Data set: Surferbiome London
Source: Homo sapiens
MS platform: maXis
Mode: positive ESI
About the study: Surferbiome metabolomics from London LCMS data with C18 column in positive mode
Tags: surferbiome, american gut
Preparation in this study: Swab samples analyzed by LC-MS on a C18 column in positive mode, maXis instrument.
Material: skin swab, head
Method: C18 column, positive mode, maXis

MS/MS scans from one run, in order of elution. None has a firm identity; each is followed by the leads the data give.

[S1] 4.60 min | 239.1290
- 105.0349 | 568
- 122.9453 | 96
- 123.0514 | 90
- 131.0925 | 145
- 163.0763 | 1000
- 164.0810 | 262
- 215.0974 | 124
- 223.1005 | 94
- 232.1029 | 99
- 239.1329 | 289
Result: The ion is C13H19O4+. A better scan would help confirm this.

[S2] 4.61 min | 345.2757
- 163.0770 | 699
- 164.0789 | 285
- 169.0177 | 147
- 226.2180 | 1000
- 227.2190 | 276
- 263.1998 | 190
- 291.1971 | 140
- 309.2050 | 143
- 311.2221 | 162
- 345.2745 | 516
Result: Ion formula probably C18H37N2O4+. A better scan would help confirm this.

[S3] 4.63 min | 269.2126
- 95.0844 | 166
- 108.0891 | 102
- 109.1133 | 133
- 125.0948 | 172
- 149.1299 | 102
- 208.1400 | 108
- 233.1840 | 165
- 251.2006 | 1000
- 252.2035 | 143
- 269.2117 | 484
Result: Ion formula probably C16H29O3+.
Annotated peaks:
- 269.2117 precursor
- 251.2006 C16H27O2+
- 125.0948 C8H13O+
- 95.0844 C7H11+

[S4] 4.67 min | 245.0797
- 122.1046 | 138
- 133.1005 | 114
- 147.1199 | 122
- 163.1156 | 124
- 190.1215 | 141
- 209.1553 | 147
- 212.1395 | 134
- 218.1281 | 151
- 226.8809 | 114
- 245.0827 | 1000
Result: By mass alone: 133.1005 C10H13+.

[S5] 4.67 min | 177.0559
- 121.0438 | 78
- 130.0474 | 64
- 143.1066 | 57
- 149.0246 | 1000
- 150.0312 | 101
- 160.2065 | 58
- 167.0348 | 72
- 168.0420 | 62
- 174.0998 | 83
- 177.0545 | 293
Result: The ion is C10H9O3+. A better scan would help confirm this.

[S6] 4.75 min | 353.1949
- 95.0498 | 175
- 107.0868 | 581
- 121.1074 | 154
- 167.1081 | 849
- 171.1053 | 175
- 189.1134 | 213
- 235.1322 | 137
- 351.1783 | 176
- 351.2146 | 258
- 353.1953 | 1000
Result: Ion formula probably C19H29O6+. A better scan would help confirm this.

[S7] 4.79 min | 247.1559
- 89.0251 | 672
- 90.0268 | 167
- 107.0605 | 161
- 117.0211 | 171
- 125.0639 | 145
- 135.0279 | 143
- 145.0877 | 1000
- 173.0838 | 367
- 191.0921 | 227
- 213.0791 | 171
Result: Ion formula probably C12H23O5+. A better scan would help confirm this. Some main peaks are unassigned, so the spectrum may be mixed.

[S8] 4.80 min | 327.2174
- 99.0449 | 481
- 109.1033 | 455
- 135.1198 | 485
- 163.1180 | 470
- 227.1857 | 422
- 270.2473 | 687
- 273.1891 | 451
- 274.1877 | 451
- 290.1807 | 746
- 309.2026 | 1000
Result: Ion formula probably C18H31O5+. A better scan would help confirm this. Some main peaks are unassigned, so the spectrum may be mixed.

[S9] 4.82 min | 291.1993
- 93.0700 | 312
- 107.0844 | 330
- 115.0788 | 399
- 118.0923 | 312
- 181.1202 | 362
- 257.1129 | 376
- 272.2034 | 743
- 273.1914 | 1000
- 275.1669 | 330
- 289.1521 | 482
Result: Unknown.

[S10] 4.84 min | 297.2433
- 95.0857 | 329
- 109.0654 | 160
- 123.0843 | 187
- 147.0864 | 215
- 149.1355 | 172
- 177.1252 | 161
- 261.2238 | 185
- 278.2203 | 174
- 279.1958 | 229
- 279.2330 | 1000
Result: The ion is C18H33O3+.

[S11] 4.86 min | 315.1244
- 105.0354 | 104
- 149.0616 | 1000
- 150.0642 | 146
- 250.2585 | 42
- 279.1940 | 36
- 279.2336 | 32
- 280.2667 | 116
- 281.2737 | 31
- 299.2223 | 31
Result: Ion formula probably C18H19O5+. A better scan would help confirm this. Some main peaks are unassigned, so the spectrum may be mixed.

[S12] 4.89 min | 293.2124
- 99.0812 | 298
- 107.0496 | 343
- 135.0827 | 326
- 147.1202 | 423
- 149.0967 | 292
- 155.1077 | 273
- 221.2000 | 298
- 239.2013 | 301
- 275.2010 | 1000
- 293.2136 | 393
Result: The ion is C18H29O3+. A better scan would help confirm this. Some main peaks are unassigned, so the spectrum may be mixed.

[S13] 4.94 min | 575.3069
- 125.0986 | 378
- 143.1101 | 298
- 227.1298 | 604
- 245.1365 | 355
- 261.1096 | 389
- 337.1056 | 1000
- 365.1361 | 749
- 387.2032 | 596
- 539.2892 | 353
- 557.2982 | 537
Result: The ion is C28H47O12+. A better scan would help confirm this.

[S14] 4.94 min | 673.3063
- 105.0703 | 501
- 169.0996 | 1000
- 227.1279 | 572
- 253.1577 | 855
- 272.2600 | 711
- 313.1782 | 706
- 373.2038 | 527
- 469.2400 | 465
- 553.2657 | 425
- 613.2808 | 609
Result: Mass differences fit C2H4O2 to 613.2808. By mass alone: 105.0703 C8H9+.

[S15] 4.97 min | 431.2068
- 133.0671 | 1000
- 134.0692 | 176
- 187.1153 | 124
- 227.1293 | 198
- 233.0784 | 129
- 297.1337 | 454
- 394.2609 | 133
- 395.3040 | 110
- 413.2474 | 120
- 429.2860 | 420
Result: Ion formula probably C24H31O7+. Some main peaks are unassigned, so the spectrum may be mixed.

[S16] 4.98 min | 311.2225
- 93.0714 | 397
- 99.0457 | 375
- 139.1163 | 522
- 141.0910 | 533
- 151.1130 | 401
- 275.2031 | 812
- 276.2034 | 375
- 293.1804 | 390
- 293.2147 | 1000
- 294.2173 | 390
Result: Ion formula probably C18H31O4+. Some main peaks are unassigned, so the spectrum may be mixed.

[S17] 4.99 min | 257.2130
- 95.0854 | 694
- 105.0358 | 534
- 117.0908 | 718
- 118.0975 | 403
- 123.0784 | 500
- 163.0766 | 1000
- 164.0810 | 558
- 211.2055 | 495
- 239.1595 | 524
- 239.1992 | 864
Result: Ion formula probably C15H29O3+. A better scan would help confirm this. Some main peaks are unassigned, so the spectrum may be mixed.

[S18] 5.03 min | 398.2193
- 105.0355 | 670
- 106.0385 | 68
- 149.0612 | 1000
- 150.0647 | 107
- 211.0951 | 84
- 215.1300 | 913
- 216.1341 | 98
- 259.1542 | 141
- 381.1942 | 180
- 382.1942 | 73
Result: Ion formula probably C20H32NO7+. A better scan would help confirm this. Some main peaks are unassigned, so the spectrum may be mixed.

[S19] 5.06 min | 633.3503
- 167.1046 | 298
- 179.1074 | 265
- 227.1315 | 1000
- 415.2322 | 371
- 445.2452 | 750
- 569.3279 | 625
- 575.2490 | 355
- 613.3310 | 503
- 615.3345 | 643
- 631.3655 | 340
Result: Mass differences fit H2O to 615.3345.

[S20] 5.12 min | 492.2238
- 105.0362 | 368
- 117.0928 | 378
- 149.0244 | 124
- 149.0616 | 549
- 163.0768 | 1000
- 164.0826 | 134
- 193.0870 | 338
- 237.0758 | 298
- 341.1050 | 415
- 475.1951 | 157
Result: Ion formula probably C25H34NO9+. This ion alone may not settle the call.

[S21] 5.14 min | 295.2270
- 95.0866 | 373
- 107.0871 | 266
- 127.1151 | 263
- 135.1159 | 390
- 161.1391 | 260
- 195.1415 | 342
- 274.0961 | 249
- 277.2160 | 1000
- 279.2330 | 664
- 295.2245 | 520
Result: The ion is C18H31O3+. Some main peaks are unassigned, so the spectrum may be mixed.

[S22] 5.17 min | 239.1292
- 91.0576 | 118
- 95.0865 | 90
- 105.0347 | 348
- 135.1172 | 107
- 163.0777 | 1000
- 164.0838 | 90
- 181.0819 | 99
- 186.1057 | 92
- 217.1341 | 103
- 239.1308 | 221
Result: The ion is C13H19O4+. A better scan would help confirm this. Some main peaks are unassigned, so the spectrum may be mixed.

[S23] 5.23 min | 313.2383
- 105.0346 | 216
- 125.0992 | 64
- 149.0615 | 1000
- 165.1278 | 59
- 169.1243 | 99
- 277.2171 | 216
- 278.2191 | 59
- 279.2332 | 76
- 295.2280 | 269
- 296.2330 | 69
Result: Ion formula probably C18H33O4+. Some main peaks are unassigned, so the spectrum may be mixed.

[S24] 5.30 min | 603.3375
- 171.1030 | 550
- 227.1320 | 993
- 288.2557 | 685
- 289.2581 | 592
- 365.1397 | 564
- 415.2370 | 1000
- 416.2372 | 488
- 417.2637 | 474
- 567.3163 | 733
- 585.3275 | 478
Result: The ion is C30H51O12+. A better scan would help confirm this. Some main peaks are unassigned, so the spectrum may be mixed.

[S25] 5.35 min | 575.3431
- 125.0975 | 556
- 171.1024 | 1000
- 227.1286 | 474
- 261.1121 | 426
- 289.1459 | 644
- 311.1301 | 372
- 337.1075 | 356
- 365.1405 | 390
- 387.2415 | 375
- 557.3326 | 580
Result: Ion formula probably C29H51O11+. A better scan would help confirm this.

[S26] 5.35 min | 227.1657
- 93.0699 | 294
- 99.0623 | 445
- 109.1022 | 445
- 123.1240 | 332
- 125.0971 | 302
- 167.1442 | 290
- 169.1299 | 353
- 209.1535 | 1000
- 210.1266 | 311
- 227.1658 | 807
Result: Mass differences fit H2O to 209.1535, C2H4O2 to 167.1442. By mass alone: 93.0699 C7H9+.

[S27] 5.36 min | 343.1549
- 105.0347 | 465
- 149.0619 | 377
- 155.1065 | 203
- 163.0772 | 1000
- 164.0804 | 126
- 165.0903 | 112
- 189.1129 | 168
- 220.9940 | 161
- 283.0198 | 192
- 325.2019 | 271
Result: Ion formula probably C20H23O5+. Some main peaks are unassigned, so the spectrum may be mixed.

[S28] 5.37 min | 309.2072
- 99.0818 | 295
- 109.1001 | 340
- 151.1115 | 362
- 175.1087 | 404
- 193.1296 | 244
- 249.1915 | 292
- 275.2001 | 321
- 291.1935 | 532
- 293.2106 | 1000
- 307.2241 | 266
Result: Ion formula probably C18H29O4+. Some main peaks are unassigned, so the spectrum may be mixed.

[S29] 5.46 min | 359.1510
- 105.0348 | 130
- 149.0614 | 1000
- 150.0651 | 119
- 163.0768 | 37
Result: Ion formula probably C20H23O6+. A better scan would help confirm this. Some main peaks are unassigned, so the spectrum may be mixed.

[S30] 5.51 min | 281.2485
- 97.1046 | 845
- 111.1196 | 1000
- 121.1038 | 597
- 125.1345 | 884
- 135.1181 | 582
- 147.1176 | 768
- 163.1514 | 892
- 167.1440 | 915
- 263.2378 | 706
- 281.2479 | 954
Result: Ion formula probably C18H33O2+. Some main peaks are unassigned, so the spectrum may be mixed.

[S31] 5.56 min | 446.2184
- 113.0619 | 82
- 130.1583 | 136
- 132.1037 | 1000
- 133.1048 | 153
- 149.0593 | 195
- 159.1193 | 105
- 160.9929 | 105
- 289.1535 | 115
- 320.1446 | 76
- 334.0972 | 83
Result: Ion formula probably C24H32NO7+. Some main peaks are unassigned, so the spectrum may be mixed.

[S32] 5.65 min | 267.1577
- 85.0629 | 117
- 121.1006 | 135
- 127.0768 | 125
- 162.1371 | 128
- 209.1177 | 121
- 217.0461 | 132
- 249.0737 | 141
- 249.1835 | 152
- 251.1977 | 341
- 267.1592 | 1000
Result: Ion formula probably C15H23O4+. A better scan would help confirm this. Some main peaks are unassigned, so the spectrum may be mixed.

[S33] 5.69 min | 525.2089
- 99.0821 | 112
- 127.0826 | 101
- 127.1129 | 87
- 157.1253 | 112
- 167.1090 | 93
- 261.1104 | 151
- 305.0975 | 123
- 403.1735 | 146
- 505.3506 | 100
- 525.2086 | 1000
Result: Ion formula probably C27H34NaO9+. A better scan would help confirm this.

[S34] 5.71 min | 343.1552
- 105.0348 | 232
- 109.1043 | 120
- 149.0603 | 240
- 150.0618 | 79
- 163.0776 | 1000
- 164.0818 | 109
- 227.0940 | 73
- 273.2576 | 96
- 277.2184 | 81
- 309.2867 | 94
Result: Ion formula probably C20H23O5+. Some main peaks are unassigned, so the spectrum may be mixed.
